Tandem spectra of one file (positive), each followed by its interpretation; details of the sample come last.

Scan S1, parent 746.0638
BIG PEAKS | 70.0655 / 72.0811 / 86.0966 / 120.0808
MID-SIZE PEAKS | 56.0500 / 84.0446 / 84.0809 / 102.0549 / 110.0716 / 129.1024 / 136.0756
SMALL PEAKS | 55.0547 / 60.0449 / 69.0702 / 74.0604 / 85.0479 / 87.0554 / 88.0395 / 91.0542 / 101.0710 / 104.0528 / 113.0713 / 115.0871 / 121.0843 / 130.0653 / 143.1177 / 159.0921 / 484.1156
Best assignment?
Fragments with one fitting formula: 136.0756 C8H10NO+, 129.1024 C6H13N2O+, 120.0808 C8H10N+, 110.0716 C5H8N3+, 102.0549 C4H8NO2+, 86.0966 C5H12N+, 84.0809 C5H10N+, 84.0446 C4H6NO+, 74.0604 C3H8NO+, 72.0811 C4H10N+, 70.0655 C4H8N+, 69.0702 C5H9+, 60.0449 C2H6NO+, 56.0500 C3H6N+, 55.0547 C4H7+. No formula scored well. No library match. RT 5.1 min.

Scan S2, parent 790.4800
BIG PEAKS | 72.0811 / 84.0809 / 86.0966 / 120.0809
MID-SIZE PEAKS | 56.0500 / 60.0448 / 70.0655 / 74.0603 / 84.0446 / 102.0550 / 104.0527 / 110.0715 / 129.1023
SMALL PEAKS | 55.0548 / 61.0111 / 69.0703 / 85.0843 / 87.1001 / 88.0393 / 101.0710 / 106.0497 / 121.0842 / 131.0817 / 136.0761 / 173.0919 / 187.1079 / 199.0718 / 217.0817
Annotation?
Fragments with one fitting formula: 173.0919 C7H13N2O3+, 136.0761 C8H10NO+, 129.1023 C6H13N2O+, 120.0809 C8H10N+, 110.0715 C5H8N3+, 106.0497 C3H8NO3+, 102.0550 C4H8NO2+, 86.0966 C5H12N+, 84.0809 C5H10N+, 84.0446 C4H6NO+, 74.0603 C3H8NO+, 72.0811 C4H10N+, 70.0655 C4H8N+, 69.0703 C5H9+, 60.0448 C2H6NO+, 56.0500 C3H6N+, 55.0548 C4H7+. No formula scored well. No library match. RT 4.3 min.

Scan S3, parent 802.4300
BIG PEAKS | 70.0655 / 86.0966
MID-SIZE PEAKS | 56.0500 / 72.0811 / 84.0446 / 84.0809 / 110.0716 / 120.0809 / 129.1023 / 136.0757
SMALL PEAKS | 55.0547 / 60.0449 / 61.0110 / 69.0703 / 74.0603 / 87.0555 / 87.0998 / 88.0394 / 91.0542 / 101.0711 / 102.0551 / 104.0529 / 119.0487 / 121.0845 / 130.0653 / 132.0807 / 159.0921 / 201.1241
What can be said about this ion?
Fragments with one fitting formula: 159.0921 C10H11N2+, 136.0757 C8H10NO+, 129.1023 C6H13N2O+, 120.0809 C8H10N+, 110.0716 C5H8N3+, 102.0551 C4H8NO2+, 101.0711 C4H9N2O+, 86.0966 C5H12N+, 84.0809 C5H10N+, 84.0446 C4H6NO+, 74.0603 C3H8NO+, 72.0811 C4H10N+, 70.0655 C4H8N+, 60.0449 C2H6NO+, 56.0500 C3H6N+, 55.0547 C4H7+. No formula scored well. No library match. RT 5.0 min.

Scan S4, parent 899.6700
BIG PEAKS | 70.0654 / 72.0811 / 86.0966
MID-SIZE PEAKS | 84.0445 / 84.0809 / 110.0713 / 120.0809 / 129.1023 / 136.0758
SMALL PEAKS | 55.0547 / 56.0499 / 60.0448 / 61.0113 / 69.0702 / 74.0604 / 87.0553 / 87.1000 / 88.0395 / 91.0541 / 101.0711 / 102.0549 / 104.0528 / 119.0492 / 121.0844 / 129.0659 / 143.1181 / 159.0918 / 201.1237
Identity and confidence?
Fragments with one fitting formula: 159.0918 C10H11N2+, 136.0758 C8H10NO+, 129.1023 C6H13N2O+, 120.0809 C8H10N+, 110.0713 C5H8N3+, 102.0549 C4H8NO2+, 101.0711 C4H9N2O+, 87.0553 C3H7N2O+, 86.0966 C5H12N+, 84.0809 C5H10N+, 84.0445 C4H6NO+, 74.0604 C3H8NO+, 72.0811 C4H10N+, 70.0654 C4H8N+, 69.0702 C5H9+, 60.0448 C2H6NO+, 56.0499 C3H6N+, 55.0547 C4H7+. No formula scored well. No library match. RT 4.8 min.

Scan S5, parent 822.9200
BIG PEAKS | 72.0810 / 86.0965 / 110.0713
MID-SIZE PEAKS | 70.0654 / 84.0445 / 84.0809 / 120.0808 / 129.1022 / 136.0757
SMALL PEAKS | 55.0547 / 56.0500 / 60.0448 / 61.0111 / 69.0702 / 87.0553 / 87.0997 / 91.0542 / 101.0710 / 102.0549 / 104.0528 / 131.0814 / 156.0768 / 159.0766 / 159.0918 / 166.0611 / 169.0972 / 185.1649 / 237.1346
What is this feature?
Fragments with one fitting formula: 159.0918 C10H11N2+, 156.0768 C6H10N3O2+, 136.0757 C8H10NO+, 131.0814 C5H11N2O2+, 129.1022 C6H13N2O+, 120.0808 C8H10N+, 110.0713 C5H8N3+, 102.0549 C4H8NO2+, 101.0710 C4H9N2O+, 87.0553 C3H7N2O+, 86.0965 C5H12N+, 84.0809 C5H10N+, 84.0445 C4H6NO+, 72.0810 C4H10N+, 70.0654 C4H8N+, 69.0702 C5H9+, 60.0448 C2H6NO+, 56.0500 C3H6N+, 55.0547 C4H7+. No formula scored well. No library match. RT 4.7 min.

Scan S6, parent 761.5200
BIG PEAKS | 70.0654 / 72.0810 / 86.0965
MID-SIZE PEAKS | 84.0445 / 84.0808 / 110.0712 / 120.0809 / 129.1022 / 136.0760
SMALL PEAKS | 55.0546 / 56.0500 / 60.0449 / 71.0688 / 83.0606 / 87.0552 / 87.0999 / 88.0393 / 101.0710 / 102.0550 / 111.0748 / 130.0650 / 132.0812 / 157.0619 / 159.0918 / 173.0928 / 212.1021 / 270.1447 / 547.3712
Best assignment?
Fragments with one fitting formula: 159.0918 C10H11N2+, 136.0760 C8H10NO+, 130.0650 C9H8N+, 129.1022 C6H13N2O+, 120.0809 C8H10N+, 110.0712 C5H8N3+, 102.0550 C4H8NO2+, 101.0710 C4H9N2O+, 86.0965 C5H12N+, 84.0808 C5H10N+, 84.0445 C4H6NO+, 72.0810 C4H10N+, 70.0654 C4H8N+, 60.0449 C2H6NO+, 56.0500 C3H6N+, 55.0546 C4H7+. No formula scored well. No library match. RT 4.0 min.

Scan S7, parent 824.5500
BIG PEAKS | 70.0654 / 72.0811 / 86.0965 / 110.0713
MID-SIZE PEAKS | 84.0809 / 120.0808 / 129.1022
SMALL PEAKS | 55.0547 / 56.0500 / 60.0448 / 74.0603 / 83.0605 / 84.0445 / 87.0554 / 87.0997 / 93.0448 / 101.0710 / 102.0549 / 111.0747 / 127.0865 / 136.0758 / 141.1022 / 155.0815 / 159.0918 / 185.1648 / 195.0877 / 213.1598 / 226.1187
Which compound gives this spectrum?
Fragments with one fitting formula: 155.0815 C7H11N2O2+, 136.0758 C8H10NO+, 129.1022 C6H13N2O+, 120.0808 C8H10N+, 110.0713 C5H8N3+, 86.0965 C5H12N+, 84.0809 C5H10N+, 84.0445 C4H6NO+, 74.0603 C3H8NO+, 72.0811 C4H10N+, 70.0654 C4H8N+, 60.0448 C2H6NO+, 55.0547 C4H7+. No formula scored well. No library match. RT 4.5 min.

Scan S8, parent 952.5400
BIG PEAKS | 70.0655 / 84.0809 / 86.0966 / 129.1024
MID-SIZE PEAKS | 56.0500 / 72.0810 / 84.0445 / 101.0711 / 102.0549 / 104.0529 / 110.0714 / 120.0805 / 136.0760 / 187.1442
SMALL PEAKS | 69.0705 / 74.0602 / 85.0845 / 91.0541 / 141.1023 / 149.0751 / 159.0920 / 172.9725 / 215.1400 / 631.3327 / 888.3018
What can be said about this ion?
Fragments with one fitting formula: 136.0760 C8H10NO+, 129.1024 C6H13N2O+, 120.0805 C8H10N+, 110.0714 C5H8N3+, 102.0549 C4H8NO2+, 101.0711 C4H9N2O+, 86.0966 C5H12N+, 84.0809 C5H10N+, 84.0445 C4H6NO+, 72.0810 C4H10N+, 70.0655 C4H8N+, 56.0500 C3H6N+. No formula scored well. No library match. RT 3.9 min.

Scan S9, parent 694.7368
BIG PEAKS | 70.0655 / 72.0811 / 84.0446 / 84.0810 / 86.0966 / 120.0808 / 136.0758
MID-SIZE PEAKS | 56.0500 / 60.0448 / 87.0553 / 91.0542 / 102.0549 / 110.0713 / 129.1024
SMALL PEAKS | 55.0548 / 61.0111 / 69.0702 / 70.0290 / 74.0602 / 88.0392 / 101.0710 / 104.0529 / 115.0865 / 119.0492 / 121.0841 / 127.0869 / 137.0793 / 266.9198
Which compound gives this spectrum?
Fragments with one fitting formula: 136.0758 C8H10NO+, 129.1024 C6H13N2O+, 127.0869 C6H11N2O+, 120.0808 C8H10N+, 110.0713 C5H8N3+, 102.0549 C4H8NO2+, 101.0710 C4H9N2O+, 91.0542 C7H7+, 88.0392 C3H6NO2+, 87.0553 C3H7N2O+, 86.0966 C5H12N+, 84.0810 C5H10N+, 84.0446 C4H6NO+, 74.0602 C3H8NO+, 72.0811 C4H10N+, 70.0655 C4H8N+, 69.0702 C5H9+, 60.0448 C2H6NO+, 56.0500 C3H6N+, 55.0548 C4H7+. No formula scored well. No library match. RT 3.9 min.

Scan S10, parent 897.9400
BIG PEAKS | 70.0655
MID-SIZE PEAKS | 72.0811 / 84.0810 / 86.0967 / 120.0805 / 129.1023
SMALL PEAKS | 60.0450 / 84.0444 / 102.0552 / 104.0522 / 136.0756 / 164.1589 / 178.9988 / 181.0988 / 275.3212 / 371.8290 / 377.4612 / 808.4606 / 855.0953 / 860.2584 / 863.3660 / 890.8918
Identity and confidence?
Fragments with one fitting formula: 136.0756 C8H10NO+, 129.1023 C6H13N2O+, 120.0805 C8H10N+, 102.0552 C4H8NO2+, 86.0967 C5H12N+, 84.0810 C5H10N+, 84.0444 C4H6NO+, 72.0811 C4H10N+, 70.0655 C4H8N+. No formula scored well. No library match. RT 3.8 min.

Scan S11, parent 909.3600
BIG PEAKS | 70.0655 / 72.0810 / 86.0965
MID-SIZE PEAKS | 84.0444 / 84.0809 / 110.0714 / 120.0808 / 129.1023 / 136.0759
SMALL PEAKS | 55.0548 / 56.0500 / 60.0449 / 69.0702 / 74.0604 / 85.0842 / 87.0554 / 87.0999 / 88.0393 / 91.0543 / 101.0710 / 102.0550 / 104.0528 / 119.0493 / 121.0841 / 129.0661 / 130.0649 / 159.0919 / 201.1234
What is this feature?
Fragments with one fitting formula: 159.0919 C10H11N2+, 136.0759 C8H10NO+, 129.1023 C6H13N2O+, 120.0808 C8H10N+, 110.0714 C5H8N3+, 102.0550 C4H8NO2+, 101.0710 C4H9N2O+, 87.0554 C3H7N2O+, 86.0965 C5H12N+, 84.0809 C5H10N+, 84.0444 C4H6NO+, 74.0604 C3H8NO+, 72.0810 C4H10N+, 70.0655 C4H8N+, 69.0702 C5H9+, 60.0449 C2H6NO+, 56.0500 C3H6N+, 55.0548 C4H7+. No formula scored well. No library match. RT 5.0 min.

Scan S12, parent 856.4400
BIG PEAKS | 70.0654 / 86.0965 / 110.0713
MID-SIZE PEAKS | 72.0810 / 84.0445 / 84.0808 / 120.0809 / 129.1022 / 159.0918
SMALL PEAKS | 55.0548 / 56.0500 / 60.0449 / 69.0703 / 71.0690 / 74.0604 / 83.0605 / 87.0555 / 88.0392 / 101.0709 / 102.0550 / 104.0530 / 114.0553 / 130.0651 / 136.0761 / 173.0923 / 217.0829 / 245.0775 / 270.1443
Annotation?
Fragments with one fitting formula: 173.0923 C7H13N2O3+, 159.0918 C10H11N2+, 136.0761 C8H10NO+, 130.0651 C9H8N+, 129.1022 C6H13N2O+, 120.0809 C8H10N+, 114.0553 C5H8NO2+, 110.0713 C5H8N3+, 102.0550 C4H8NO2+, 101.0709 C4H9N2O+, 88.0392 C3H6NO2+, 87.0555 C3H7N2O+, 86.0965 C5H12N+, 84.0808 C5H10N+, 84.0445 C4H6NO+, 83.0605 C4H7N2+, 72.0810 C4H10N+, 70.0654 C4H8N+, 56.0500 C3H6N+. No formula scored well. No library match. RT 4.0 min.

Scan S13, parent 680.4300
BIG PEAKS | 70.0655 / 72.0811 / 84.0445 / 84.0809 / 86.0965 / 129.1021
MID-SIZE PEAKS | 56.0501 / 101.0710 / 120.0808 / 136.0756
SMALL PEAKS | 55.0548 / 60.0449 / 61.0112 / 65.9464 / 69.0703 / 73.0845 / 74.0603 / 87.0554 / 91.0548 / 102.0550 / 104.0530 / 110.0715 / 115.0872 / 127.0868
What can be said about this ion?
Fragments with one fitting formula: 136.0756 C8H10NO+, 129.1021 C6H13N2O+, 120.0808 C8H10N+, 110.0715 C5H8N3+, 102.0550 C4H8NO2+, 101.0710 C4H9N2O+, 86.0965 C5H12N+, 84.0809 C5H10N+, 84.0445 C4H6NO+, 74.0603 C3H8NO+, 72.0811 C4H10N+, 70.0655 C4H8N+, 55.0548 C4H7+. No formula scored well. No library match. RT 4.1 min.

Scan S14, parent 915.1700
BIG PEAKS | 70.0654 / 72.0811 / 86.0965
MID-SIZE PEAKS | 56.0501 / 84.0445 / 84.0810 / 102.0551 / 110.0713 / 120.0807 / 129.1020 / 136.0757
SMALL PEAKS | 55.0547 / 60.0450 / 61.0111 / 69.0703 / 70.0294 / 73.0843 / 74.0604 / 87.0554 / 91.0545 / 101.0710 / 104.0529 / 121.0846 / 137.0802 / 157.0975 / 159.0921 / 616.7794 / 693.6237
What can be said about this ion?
Fragments with one fitting formula: 159.0921 C10H11N2+, 136.0757 C8H10NO+, 129.1020 C6H13N2O+, 120.0807 C8H10N+, 110.0713 C5H8N3+, 102.0551 C4H8NO2+, 101.0710 C4H9N2O+, 87.0554 C3H7N2O+, 86.0965 C5H12N+, 84.0810 C5H10N+, 84.0445 C4H6NO+, 74.0604 C3H8NO+, 72.0811 C4H10N+, 70.0654 C4H8N+, 55.0547 C4H7+. No formula scored well. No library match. RT 5.0 min.

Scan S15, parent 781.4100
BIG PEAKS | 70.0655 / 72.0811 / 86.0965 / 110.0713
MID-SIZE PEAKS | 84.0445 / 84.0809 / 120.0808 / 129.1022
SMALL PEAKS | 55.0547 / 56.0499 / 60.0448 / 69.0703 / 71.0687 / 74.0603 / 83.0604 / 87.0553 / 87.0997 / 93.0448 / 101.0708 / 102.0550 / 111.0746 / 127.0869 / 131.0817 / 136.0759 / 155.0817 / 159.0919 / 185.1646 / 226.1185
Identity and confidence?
Fragments with one fitting formula: 155.0817 C7H11N2O2+, 136.0759 C8H10NO+, 129.1022 C6H13N2O+, 120.0808 C8H10N+, 110.0713 C5H8N3+, 102.0550 C4H8NO2+, 86.0965 C5H12N+, 84.0809 C5H10N+, 84.0445 C4H6NO+, 74.0603 C3H8NO+, 72.0811 C4H10N+, 70.0655 C4H8N+, 60.0448 C2H6NO+, 56.0499 C3H6N+, 55.0547 C4H7+. No formula scored well. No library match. RT 4.5 min.

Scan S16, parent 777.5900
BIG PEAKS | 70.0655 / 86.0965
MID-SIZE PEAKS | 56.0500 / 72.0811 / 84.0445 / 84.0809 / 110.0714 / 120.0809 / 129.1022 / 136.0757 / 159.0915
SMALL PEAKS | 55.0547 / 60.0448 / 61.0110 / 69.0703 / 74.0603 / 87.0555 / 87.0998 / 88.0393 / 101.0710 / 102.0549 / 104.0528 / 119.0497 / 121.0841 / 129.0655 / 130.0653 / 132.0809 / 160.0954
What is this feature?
Fragments with one fitting formula: 159.0915 C10H11N2+, 136.0757 C8H10NO+, 130.0653 C9H8N+, 129.1022 C6H13N2O+, 120.0809 C8H10N+, 110.0714 C5H8N3+, 102.0549 C4H8NO2+, 101.0710 C4H9N2O+, 88.0393 C3H6NO2+, 87.0555 C3H7N2O+, 86.0965 C5H12N+, 84.0809 C5H10N+, 84.0445 C4H6NO+, 74.0603 C3H8NO+, 72.0811 C4H10N+, 70.0655 C4H8N+, 69.0703 C5H9+, 56.0500 C3H6N+, 55.0547 C4H7+. No formula scored well. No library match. RT 5.0 min.

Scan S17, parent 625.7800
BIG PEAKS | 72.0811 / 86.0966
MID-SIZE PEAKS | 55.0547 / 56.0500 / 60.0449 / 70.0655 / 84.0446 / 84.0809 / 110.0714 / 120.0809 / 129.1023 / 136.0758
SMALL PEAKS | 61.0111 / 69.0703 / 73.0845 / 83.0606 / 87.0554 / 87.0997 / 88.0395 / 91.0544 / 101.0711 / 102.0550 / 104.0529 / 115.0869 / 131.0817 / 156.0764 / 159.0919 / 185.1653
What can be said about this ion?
Fragments with one fitting formula: 159.0919 C10H11N2+, 156.0764 C6H10N3O2+, 136.0758 C8H10NO+, 131.0817 C5H11N2O2+, 129.1023 C6H13N2O+, 120.0809 C8H10N+, 110.0714 C5H8N3+, 102.0550 C4H8NO2+, 101.0711 C4H9N2O+, 91.0544 C7H7+, 88.0395 C3H6NO2+, 87.0554 C3H7N2O+, 86.0966 C5H12N+, 84.0809 C5H10N+, 84.0446 C4H6NO+, 72.0811 C4H10N+, 70.0655 C4H8N+, 69.0703 C5H9+, 60.0449 C2H6NO+, 56.0500 C3H6N+, 55.0547 C4H7+. No formula scored well. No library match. RT 4.7 min.

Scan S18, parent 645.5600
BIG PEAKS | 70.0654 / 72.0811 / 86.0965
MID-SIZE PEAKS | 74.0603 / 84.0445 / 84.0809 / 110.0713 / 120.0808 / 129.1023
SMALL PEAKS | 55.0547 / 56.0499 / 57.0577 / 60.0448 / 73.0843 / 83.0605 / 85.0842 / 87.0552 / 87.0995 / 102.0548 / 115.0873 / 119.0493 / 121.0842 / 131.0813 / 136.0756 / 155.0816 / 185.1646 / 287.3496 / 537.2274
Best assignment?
Fragments with one fitting formula: 136.0756 C8H10NO+, 129.1023 C6H13N2O+, 120.0808 C8H10N+, 110.0713 C5H8N3+, 102.0548 C4H8NO2+, 86.0965 C5H12N+, 84.0809 C5H10N+, 84.0445 C4H6NO+, 74.0603 C3H8NO+, 72.0811 C4H10N+, 70.0654 C4H8N+, 60.0448 C2H6NO+, 56.0499 C3H6N+, 55.0547 C4H7+. No formula scored well. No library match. RT 4.5 min.

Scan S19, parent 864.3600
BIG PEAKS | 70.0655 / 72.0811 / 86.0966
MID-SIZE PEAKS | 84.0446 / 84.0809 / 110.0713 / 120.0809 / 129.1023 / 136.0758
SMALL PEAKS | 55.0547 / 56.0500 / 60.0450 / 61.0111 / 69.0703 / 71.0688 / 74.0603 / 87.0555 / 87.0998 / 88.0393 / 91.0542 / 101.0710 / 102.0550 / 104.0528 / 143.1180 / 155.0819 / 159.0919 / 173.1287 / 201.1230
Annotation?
Fragments with one fitting formula: 159.0919 C10H11N2+, 155.0819 C7H11N2O2+, 136.0758 C8H10NO+, 129.1023 C6H13N2O+, 120.0809 C8H10N+, 110.0713 C5H8N3+, 102.0550 C4H8NO2+, 101.0710 C4H9N2O+, 91.0542 C7H7+, 87.0555 C3H7N2O+, 86.0966 C5H12N+, 84.0809 C5H10N+, 84.0446 C4H6NO+, 74.0603 C3H8NO+, 72.0811 C4H10N+, 70.0655 C4H8N+, 69.0703 C5H9+, 56.0500 C3H6N+, 55.0547 C4H7+. No formula scored well. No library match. RT 4.7 min.

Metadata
Organism: Mus musculus
Acquired on: Q Exactive
Preparation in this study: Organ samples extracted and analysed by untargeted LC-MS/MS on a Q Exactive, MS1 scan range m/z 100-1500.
Sex: female
Material: brain
Data set: ABX 3D Mouse Plates 22-28
Repository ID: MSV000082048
